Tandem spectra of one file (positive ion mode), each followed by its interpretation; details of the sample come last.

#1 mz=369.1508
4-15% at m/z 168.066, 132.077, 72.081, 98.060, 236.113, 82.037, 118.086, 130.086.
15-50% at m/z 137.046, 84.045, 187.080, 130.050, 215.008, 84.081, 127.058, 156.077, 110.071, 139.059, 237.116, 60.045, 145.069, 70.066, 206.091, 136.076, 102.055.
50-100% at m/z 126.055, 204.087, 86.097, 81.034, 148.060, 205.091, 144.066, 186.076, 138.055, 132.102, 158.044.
Fragments with one fitting formula: 168.066 C8H10NO3+, 144.066 C6H10NO3+, 138.055 C7H8NO2+, 137.046 C5H5N4O+, 136.076 C8H10NO+, 132.102 C6H14NO2+, 130.086 C6H12NO2+, 130.050 C5H8NO3+, 126.055 C6H8NO2+, 118.086 C5H12NO2+, 110.071 C5H8N3+, 102.055 C4H8NO2+, 98.060 C5H8NO+, 86.097 C5H12N+, 84.081 C5H10N+, 84.045 C4H6NO+, 81.034 C5H5O+, 72.081 C4H10N+, 70.066 C4H8N+, 60.045 C2H6NO+. Often a marker: 136.076 (tyrosine immonium), 110.071 (histidine immonium), 86.097 (leucine or isoleucine immonium); isomers are possible. Elutes at 21 s.

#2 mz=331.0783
0-4% at m/z 102.055, 169.098, 114.066, 173.092, 85.029, 120.081, 200.103, 88.039, 155.082, 84.044, 285.073, 178.088, 116.071, 132.102, 213.076, 156.103, 149.060, 217.118.
4-15% at m/z 129.102 [C6H13N2O+], 214.119, 141.102 [C7H13N2O+], 70.065 [C4H8N+], 84.081 [C5H10N+], 136.076 [C8H10NO+], 331.079 [C13H19N2O4S2+ (precursor)], 107.049 [C7H7O+], 297.145, 211.062, 308.901, 127.086 [C6H11N2O+], 185.165.
15-50% at m/z 72.081 [C4H10N+], 86.097 [C5H12N+], 212.074 [C10H14NO2S+].
50-100% at m/z 210.059 [C10H12NO2S+], 186.124.
Likely formula C13H18N2O4S2 ([M+H]+, ion C13H19N2O4S2+). Confidence 0.78. Elutes at 41 s.
Structure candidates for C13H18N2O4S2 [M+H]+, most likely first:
Almecillin, C=CCSCC(=O)NC1C(=O)N2C1SC(C)(C)C2C(=O)O 10%
not listed 90%

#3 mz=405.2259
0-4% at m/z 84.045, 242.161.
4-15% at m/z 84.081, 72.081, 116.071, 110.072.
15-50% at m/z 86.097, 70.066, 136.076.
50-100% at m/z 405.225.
Fragments with one fitting formula: 136.076 C8H10NO+, 116.071 C5H10NO2+, 110.072 C5H8N3+, 86.097 C5H12N+, 84.081 C5H10N+, 84.045 C4H6NO+, 72.081 C4H10N+, 70.066 C4H8N+. Often a marker: 136.076 (tyrosine immonium), 86.097 (leucine or isoleucine immonium), 84.081 (lysine or pipecolate immonium); isomers are possible. Elutes at 130 s.
